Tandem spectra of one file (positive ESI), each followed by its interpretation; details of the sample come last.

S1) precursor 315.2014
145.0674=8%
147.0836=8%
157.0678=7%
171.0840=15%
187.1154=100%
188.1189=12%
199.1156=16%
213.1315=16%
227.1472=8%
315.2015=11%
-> Tentative formulas, best first: C17H31O3S+ (91% of fragment height). Elutes at 6.3 min.

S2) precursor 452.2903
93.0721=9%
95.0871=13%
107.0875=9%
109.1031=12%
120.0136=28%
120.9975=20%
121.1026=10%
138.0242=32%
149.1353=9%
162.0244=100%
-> Best ion formula, uncertain: C25H42NO4S+. This ion alone may not settle the call. Elutes at 6.9 min.

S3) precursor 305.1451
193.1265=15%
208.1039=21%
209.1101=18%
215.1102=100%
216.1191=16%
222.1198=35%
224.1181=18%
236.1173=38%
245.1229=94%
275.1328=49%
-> Reads as calcium adduct ion (CaC12H24N3O2Na+). Elutes at 6.5 min.

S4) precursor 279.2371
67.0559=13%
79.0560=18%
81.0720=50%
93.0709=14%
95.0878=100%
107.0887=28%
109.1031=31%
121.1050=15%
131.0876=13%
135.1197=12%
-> Peaks explained: 95.0878 C7H11+, 81.0720 C6H9+. Probably FA 18:3, C18H30O2, as [M+H]+. Elutes at 6.6 min.

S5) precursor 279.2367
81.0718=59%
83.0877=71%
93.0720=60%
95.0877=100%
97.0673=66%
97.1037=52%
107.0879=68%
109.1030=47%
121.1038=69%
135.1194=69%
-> Ion formula C18H31O2+; adduct and structure open. Class: Fatty Acyls. This scan alone may not settle the call. Elutes at 7.2 min.

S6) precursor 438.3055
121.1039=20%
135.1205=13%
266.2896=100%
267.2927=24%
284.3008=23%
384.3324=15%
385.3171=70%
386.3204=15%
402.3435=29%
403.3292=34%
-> Best ion formula, uncertain: C21H45NO6P+. This scan alone may not settle the call. Elutes at 6.7 min.

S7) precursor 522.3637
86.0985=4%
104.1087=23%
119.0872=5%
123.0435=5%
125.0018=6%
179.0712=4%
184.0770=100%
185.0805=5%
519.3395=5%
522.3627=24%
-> Ion formula C26H53NO7P+; adduct and structure open. Class: Glycerophospholipids. This scan alone may not settle the call. Elutes at 6.8 min.

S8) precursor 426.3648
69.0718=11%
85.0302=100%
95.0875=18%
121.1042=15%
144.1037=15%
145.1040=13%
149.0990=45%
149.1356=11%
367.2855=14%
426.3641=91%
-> Ion formula C25H48NO4+; adduct and structure open. This scan alone may not settle the call. Elutes at 7.0 min.

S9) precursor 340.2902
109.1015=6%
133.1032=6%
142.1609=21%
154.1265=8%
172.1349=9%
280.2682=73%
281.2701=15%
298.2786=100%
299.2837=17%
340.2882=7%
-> Losses from the precursor: C2H2O to 298.2786, C2H4O2 to 280.2682. Fragments: 298.2786 C18H36NO2+, 280.2682 C18H34NO+, 172.1349 C9H18NO2+, 142.1609 C9H20N+. C20H38NO3+; most likely C20H37NO3 as [M+H]+. No structure assigned. Class: Fatty Acyls. Elutes at 7.5 min.

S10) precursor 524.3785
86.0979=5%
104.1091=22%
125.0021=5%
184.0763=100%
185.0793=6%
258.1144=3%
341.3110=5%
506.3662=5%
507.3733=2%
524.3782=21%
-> Ion formula C26H55NO7P+; adduct and structure open. Class: Glycerophospholipids. This scan alone may not settle the call. Elutes at 7.3 min.

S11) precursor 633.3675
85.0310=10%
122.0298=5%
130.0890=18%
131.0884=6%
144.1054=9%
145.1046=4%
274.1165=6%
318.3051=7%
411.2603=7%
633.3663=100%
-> No annotation. Elutes at 6.0 min.

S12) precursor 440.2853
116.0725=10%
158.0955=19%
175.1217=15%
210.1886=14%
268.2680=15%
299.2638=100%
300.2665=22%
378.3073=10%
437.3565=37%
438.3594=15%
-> Losses from the precursor: C2H8NO4P to 299.2638. Fragments with one fitting formula: 116.0725 C5H10NO2+. Elutes at 6.2 min.

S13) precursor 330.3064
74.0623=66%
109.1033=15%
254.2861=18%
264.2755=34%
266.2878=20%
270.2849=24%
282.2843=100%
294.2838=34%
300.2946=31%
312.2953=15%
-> Losses from the precursor: CH2O to 300.2946, 2 H2O to 294.2838, C2H4O2 to 270.2849, CH2O2 + H2O to 266.2878. Fragments with one fitting formula: 109.1033 C8H13+, 74.0623 C3H8NO+. Elutes at 6.3 min.

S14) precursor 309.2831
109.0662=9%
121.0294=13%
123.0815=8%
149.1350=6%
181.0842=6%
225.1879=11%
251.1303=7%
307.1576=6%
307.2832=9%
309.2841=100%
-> Best ion formula, uncertain: C20H37O2+. This scan alone may not settle the call. Elutes at 7.5 min.

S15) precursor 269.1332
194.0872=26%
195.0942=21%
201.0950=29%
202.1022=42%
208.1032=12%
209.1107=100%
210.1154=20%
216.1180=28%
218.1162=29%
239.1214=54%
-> Losses from the precursor: CH2O to 239.1214, C2H4O2 to 209.1107. Tentative formulas, best first: C13H21N2O2S+ (85% of fragment height). Elutes at 7.2 min.

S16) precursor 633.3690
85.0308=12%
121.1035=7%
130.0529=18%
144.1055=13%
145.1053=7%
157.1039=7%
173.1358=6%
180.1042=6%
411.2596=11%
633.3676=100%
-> Fragments with one fitting formula: 121.1035 C9H13+. Elutes at 5.9 min.

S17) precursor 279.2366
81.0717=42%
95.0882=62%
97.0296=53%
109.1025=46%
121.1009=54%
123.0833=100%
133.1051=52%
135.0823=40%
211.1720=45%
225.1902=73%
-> Losses from the precursor: C5H8 to 211.1720. Best ion formula, uncertain: C18H31O2+. This scan alone may not settle the call. Elutes at 7.2 min.

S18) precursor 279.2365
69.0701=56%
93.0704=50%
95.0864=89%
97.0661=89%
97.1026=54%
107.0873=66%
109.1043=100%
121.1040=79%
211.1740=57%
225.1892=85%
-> Losses from the precursor: C5H8 to 211.1740. Best ion formula, uncertain: C18H31O2+. This scan alone may not settle the call. Elutes at 7.2 min.

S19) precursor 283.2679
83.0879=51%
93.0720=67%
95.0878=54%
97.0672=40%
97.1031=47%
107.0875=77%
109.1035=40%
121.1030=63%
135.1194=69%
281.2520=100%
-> Fragments with one fitting formula: 109.1035 C8H13+, 97.1031 C7H13+, 95.0878 C7H11+. Elutes at 7.2 min.

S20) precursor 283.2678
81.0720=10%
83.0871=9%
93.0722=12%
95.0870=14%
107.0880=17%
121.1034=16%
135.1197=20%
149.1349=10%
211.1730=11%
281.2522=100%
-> Best ion formula, uncertain: C18H35O2+. Much of the strong signal is not assigned to this ion. Elutes at 7.1 min.

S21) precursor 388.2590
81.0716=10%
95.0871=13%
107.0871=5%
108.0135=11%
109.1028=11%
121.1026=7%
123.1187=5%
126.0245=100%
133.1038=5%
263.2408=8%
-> Fragments with one fitting formula: 123.1187 C9H15+, 121.1026 C9H13+, 109.1028 C8H13+, 95.0871 C7H11+, 81.0716 C6H9+. Elutes at 6.5 min.

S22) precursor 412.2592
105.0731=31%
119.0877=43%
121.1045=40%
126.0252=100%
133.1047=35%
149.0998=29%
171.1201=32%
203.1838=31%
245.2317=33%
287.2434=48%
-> Main product ions: 287.2434 C17H35OS+, 245.2317 C15H33S+, 133.1047 C7H17S+. Tentatively the lipid FA 20:4 amide of taurine (C22H37NO4S, [M+H]+). Elutes at 6.5 min.

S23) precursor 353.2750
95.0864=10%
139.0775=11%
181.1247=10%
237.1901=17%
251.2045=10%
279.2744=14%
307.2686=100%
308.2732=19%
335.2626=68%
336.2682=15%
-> Losses from the precursor: H2O to 335.2626, CH2O2 to 307.2686, C2H2O3 to 279.2744. Elutes at 6.8 min.

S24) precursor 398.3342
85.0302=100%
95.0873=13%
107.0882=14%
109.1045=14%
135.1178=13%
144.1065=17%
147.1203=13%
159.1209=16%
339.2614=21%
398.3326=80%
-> Losses from the precursor: C3H9N to 339.2614. Fragments with one fitting formula: 95.0873 C7H11+, 85.0302 C4H5O2+. Elutes at 6.4 min.

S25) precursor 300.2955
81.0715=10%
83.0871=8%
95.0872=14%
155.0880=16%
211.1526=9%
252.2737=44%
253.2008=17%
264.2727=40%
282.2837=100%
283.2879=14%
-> Losses from the precursor: H2O to 282.2837, 2 H2O to 264.2727. Fragments with one fitting formula: 95.0872 C7H11+, 83.0871 C6H11+, 81.0715 C6H9+. Elutes at 6.2 min.

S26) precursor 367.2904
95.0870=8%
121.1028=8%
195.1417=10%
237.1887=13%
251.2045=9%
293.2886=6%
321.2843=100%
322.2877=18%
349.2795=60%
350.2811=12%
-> Losses from the precursor: H2O to 349.2795, CH2O2 to 321.2843. Assigned ions: 349.2795 C22H37O3+, 251.2045 C16H27O2+, 237.1887 C15H25O2+. C22H39O4+; most likely C22H38O4 as [M+H]+. No structure assigned. Elutes at 7.0 min.

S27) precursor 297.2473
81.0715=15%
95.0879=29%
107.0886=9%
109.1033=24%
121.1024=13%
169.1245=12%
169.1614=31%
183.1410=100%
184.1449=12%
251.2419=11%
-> Losses from the precursor: CH2O2 to 251.2419. Peaks explained: 183.1410 C11H19O2+, 169.1614 C11H21O+, 169.1245 C10H17O2+, 121.1024 C9H13+, 109.1033 C8H13+, 81.0715 C6H9+. Best ion formula, uncertain: C18H33O3+. Elutes at 7.1 min.

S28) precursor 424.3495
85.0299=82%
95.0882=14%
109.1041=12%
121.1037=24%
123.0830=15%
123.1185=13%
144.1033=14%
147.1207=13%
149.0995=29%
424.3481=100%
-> Ion formula C25H46NO4+; adduct and structure open. Class: Fatty Acyls. This scan alone may not settle the call. Elutes at 6.6 min.

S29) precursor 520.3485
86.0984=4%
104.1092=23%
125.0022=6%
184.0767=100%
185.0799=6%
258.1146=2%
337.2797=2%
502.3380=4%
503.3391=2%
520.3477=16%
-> C26H51NO7P+; most likely C26H50NO7P as [M+H]+. No structure assigned. Elutes at 6.4 min.

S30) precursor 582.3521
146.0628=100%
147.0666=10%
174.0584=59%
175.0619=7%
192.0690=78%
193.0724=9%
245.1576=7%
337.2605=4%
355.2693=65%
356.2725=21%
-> Tentative formulas, best first: C31H52NO7S+ (100% of fragment height). Elutes at 6.2 min.

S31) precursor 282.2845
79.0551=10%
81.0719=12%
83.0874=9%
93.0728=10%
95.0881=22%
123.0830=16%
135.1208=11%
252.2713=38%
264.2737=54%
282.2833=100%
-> Losses from the precursor: H2O to 264.2737. Fragments with one fitting formula: 81.0719 C6H9+, 79.0551 C6H7+. Elutes at 6.2 min.

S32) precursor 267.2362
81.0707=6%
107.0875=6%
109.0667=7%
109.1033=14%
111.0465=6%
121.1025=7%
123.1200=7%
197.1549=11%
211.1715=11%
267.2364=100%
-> Losses from the precursor: C4H8 to 211.1715. Fragments with one fitting formula: 121.1025 C9H13+, 109.1033 C8H13+, 107.0875 C8H11+. Elutes at 6.9 min.

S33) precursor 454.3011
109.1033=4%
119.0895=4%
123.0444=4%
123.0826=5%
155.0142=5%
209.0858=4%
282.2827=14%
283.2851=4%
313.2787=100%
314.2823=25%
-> Losses from the precursor: C2H8NO4P to 313.2787. Fragments: 313.2787 C19H37O3+, 282.2827 C18H36NO+, 123.0826 C8H11O+, 109.1033 C8H13+. Probably LPE 16:0, C21H44NO7P, as [M+H]+. Elutes at 6.5 min.

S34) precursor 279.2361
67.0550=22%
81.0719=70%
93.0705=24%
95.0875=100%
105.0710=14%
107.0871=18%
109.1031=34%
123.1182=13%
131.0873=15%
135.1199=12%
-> Peaks explained: 109.1031 C8H13+, 95.0875 C7H11+, 93.0705 C7H9+, 81.0719 C6H9+. Probably FA 18:3, C18H30O2, as [M+H]+. Elutes at 7.7 min.

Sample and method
Source: Mus musculus
Mass spectrometer: maXis
Preparation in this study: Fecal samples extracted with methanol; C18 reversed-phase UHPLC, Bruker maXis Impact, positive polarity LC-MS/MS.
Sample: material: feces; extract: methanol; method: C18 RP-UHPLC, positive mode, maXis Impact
Dataset: SEED Mouse Fecal
